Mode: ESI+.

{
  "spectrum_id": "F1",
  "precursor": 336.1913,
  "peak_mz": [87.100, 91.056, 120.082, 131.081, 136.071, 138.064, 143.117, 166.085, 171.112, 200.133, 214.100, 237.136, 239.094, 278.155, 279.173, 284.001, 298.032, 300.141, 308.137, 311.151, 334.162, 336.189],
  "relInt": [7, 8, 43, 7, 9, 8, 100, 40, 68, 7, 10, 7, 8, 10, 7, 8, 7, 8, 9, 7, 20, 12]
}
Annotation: Best ion formula, uncertain: C17H26N3O4+. Observed at 178 s.

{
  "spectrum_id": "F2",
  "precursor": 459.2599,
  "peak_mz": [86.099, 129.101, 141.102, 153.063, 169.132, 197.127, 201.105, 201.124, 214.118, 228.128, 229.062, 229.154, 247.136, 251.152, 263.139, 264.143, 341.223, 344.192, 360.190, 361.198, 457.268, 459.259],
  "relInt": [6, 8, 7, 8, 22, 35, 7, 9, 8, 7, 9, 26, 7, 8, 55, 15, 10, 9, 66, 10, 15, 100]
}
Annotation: Best ion formula, uncertain: C24H35N4O5+. Observed at 179 s.

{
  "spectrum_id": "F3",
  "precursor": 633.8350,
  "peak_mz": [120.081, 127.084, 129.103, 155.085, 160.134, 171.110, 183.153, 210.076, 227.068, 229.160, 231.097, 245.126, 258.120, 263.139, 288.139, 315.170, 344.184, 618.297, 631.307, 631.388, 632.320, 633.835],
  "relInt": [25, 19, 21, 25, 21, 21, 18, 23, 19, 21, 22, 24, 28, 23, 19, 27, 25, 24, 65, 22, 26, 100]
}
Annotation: By mass alone: 160.134 C8H18NO2+, 129.103 C6H13N2O+, 120.081 C8H10N+. No confident formula. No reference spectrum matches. Observed at 182 s.

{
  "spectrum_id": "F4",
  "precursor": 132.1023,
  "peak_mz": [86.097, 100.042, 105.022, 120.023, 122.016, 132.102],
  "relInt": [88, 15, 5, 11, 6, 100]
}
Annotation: Ion C6H14NO2+, likely [M+H]+ of C6H13NO2; structure open. A better scan would help confirm this. Observed at 183 s.
Peaks: 86.097 C5H12N+ loss of CH2O2 | 132.102 C6H14NO2+ precursor
Chance of each structure for C6H13NO2 [M+H]+: Isoleucine, CCC(C)C(N)C(=O)O (0.24) | Leucine, CC(C)CC(N)C(=O)O (0.04) | something else (0.72)

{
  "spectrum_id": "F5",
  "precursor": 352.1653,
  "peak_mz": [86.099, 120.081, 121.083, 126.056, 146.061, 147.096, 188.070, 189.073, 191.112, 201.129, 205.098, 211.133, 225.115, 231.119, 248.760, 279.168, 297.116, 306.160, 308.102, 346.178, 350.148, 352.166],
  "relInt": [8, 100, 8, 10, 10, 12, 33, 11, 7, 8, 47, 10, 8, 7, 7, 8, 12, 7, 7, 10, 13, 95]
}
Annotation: [M+H]+ of C20H21N3O3; probably H-phe-trp-oh, NC(Cc1ccccc1)C(=O)NC(Cc1c[nH]c2ccccc12)C(=O)O or a near isomer. Likely class: Carboxylic acids and derivatives. Observed at 183 s.
Peaks: 120.081 C8H10N+ | 188.070 C11H10NO2+ | 205.098 C11H13N2O2+ | 306.160 C19H20N3O+ loss of CH2O2 | 308.102 C17H14N3O3+ loss of C3H8 | 352.166 C20H22N3O3+ precursor
Chance of each structure for C20H21N3O3 [M+H]+: H-phe-trp-oh, NC(Cc1ccccc1)C(=O)NC(Cc1c[nH]c2ccccc12)C(=O)O (0.43) | something else (0.57)

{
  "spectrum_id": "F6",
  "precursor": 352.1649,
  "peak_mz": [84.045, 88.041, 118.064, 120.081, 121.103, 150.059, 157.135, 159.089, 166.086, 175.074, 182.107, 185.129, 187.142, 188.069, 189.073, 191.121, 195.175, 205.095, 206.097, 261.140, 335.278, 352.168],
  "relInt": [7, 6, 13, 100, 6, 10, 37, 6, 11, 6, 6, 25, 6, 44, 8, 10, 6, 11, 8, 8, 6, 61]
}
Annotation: Tentatively H-phe-trp-oh, NC(Cc1ccccc1)C(=O)NC(Cc1c[nH]c2ccccc12)C(=O)O or a related isomer (C20H21N3O3, [M+H]+). Observed at 184 s.

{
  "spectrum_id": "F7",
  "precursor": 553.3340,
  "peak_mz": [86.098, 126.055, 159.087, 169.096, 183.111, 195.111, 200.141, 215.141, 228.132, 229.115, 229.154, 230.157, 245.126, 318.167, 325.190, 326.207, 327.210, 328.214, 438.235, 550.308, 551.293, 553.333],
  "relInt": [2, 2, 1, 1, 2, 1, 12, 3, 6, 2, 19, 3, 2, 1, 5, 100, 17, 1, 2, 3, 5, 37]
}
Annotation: Tentatively CCC(C)C(NC(=O)C(N)CC(N)=O)C(=O)N1CCCC1C(=O)N1CCCC1C(=O)NC(CC(C)C)C(=O)O or a related isomer (C26H44N6O7, [M+H]+). Likely class: Polypeptides. Observed at 185 s.
Peaks: 326.207 C16H28N3O4+ | 553.333 C26H45N6O7+ precursor
Chance of each structure for C26H44N6O7 [M+H]+: CCC(C)C(NC(=O)C(N)CC(N)=O)C(=O)N1CCCC1C(=O)N1CCCC1C(=O)NC(CC(C)C)C(=O)O (0.30) | CCC(C)C(NC(=O)C1CCCN1C(=O)C1CCCN1C(=O)C(NC(=O)C(N)CC(N)=O)C(C)CC)C(=O)O (in silico) (0.10) | something else (0.60)

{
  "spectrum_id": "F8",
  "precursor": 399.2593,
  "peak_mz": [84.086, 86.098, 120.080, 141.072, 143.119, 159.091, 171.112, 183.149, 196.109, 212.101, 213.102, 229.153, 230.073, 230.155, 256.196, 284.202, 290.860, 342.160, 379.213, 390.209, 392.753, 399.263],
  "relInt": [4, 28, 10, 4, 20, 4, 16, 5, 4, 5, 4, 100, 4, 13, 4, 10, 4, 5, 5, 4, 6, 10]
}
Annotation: Ion C19H35N4O5+, likely [M+H]+ of C19H34N4O5; structure open. Observed at 186 s.

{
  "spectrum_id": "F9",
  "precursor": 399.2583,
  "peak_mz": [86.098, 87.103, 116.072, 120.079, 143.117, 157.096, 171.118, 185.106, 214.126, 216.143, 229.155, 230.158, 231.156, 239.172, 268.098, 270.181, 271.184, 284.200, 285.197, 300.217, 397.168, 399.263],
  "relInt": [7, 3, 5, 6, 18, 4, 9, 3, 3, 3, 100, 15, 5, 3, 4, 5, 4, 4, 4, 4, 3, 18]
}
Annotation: Best ion formula, uncertain: C19H35N4O5+. A better scan would help confirm this. Observed at 187 s.
Peaks: 171.118 C13H15+ | 229.155 C11H21N2O3+ | 270.181 C13H24N3O3+ | 399.263 C19H35N4O5+ precursor

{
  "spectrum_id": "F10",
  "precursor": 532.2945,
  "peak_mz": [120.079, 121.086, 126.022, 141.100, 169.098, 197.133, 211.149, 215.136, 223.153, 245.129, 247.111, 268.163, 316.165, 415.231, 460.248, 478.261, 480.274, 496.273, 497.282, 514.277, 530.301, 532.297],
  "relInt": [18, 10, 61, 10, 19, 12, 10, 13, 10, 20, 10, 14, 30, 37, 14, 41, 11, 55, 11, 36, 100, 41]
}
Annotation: By mass alone: 121.086 C5H13O3+. No confident formula. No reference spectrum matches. Observed at 189 s.

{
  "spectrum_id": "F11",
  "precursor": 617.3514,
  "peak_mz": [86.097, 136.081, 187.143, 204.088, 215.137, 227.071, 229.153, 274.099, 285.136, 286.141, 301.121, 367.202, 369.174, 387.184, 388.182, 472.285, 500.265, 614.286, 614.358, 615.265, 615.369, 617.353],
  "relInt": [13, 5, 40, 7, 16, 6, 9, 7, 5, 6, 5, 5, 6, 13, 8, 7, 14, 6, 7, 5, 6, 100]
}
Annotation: By mass alone: 86.097 C5H12N+. No confident formula. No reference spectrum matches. Observed at 189 s.

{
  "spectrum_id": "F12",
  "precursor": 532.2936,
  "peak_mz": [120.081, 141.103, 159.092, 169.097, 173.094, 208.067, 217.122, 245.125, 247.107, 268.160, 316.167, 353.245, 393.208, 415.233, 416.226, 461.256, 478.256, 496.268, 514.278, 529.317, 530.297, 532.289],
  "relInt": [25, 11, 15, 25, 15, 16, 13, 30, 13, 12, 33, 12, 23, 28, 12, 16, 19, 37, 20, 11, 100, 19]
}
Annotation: Ion formula C26H46NO8S+; adduct and structure open. A better scan would help confirm this. Observed at 191 s.

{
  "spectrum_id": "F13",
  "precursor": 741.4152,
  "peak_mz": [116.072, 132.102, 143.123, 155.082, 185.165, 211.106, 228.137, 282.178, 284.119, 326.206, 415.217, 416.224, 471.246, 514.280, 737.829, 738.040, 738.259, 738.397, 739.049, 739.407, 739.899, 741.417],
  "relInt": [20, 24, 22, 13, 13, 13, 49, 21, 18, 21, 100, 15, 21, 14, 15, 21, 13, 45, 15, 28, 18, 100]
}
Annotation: By mass alone: 155.082 C7H11N2O2+, 132.102 C6H14NO2+. No confident formula. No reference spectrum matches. Observed at 191 s.

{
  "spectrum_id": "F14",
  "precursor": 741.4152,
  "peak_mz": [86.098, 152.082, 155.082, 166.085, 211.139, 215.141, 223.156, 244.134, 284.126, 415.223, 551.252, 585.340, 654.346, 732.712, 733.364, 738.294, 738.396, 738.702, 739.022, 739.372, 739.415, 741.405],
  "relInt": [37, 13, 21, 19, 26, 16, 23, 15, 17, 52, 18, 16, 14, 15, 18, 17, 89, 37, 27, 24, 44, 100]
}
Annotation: By mass alone: 155.082 C7H11N2O2+, 152.082 C7H10N3O+. No confident formula. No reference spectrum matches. Observed at 192 s.

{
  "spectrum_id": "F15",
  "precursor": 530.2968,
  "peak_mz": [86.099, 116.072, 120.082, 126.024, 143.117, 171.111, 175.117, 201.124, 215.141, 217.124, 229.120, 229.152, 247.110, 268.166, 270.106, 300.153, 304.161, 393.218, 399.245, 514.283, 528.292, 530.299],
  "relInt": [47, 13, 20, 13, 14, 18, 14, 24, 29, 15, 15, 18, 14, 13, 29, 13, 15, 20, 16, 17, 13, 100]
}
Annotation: Best ion formula, uncertain: C27H40N5O6+. A better scan would help confirm this. Observed at 194 s.

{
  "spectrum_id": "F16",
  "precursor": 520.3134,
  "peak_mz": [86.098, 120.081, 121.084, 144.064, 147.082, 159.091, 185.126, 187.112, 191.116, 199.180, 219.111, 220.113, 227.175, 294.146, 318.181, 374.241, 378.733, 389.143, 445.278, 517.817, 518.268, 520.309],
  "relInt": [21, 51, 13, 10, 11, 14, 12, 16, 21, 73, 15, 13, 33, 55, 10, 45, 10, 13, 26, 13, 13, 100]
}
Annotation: By mass alone: 120.081 C8H10N+. No confident formula. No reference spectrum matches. Observed at 194 s.

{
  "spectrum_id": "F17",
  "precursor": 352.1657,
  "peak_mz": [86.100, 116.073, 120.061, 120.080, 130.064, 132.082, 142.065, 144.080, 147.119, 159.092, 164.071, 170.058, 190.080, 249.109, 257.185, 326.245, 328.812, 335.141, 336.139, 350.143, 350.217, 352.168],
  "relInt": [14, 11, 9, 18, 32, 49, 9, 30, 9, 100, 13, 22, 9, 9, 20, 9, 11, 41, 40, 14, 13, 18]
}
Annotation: Tentatively Trp-Phe, NC(Cc1c[nH]c2ccccc12)C(=O)NC(Cc1ccccc1)C(=O)O or a related isomer (C20H21N3O3, [M+H]+). Observed at 194 s.

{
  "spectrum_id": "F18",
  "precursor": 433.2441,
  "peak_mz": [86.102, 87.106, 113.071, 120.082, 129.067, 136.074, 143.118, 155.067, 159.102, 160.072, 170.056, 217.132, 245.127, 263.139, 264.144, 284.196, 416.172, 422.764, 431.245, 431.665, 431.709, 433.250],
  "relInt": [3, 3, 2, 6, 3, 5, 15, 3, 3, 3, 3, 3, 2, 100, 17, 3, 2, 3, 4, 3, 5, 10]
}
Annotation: Ion C22H33N4O5+, likely [M+H]+ of C22H32N4O5; structure open. Observed at 195 s.
Peaks: 143.118 C7H15N2O+ | 263.139 C14H19N2O3+ | 433.250 C22H33N4O5+ precursor
Chance of each structure for C22H32N4O5 [M+H]+: CC(N)C(=O)NC(C(=O)N1CCCC1C(=O)NC(Cc1ccccc1)C(=O)O)C(C)C (0.33) | something else (0.67)

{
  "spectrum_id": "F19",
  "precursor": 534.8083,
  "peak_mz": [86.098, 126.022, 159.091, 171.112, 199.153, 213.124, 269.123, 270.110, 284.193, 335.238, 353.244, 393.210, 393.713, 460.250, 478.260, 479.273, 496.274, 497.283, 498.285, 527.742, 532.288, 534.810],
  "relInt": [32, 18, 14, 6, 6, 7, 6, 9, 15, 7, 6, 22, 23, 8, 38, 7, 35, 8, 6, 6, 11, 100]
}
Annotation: No confident formula. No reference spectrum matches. Observed at 195 s.

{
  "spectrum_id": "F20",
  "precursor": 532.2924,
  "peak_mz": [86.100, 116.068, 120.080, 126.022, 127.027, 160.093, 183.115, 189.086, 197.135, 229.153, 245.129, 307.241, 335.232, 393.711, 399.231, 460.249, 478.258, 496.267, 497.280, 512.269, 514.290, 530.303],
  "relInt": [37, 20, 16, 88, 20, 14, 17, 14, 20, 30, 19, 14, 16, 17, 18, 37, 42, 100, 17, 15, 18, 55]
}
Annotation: Best ion formula, uncertain: C26H46NO8S+. Observed at 197 s.

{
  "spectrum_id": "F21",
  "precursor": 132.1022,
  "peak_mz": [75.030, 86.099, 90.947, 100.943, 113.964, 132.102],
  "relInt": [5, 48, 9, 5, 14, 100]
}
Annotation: Ion formula C6H14NO2+; adduct and structure open. A better scan would help confirm this. Observed at 200 s.

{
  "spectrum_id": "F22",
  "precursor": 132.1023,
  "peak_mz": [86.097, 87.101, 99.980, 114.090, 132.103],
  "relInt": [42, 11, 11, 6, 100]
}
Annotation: Ion C6H14NO2+, likely [M+H]+ of C6H13NO2; structure open. Likely class: Carboxylic acids and derivatives. A better scan would help confirm this. Observed at 202 s.
Peaks: 86.097 C5H12N+ loss of CH2O2 | 132.103 C6H14NO2+ precursor
Chance of each structure for C6H13NO2 [M+H]+: Leucine, CC(C)CC(N)C(=O)O (0.41) | Isoleucine, CCC(C)C(N)C(=O)O (0.08) | something else (0.51)

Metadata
Sample origin: Mus musculus
Instrument: maXis
Treatment: high-fat diet
Health: SI, NASH, obese
Material: feces
Strain: C57Bl/6
Extract: ethanol-water (9:1)
Time: 11 months
Method: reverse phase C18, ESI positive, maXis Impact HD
Antibiotics: none
Project: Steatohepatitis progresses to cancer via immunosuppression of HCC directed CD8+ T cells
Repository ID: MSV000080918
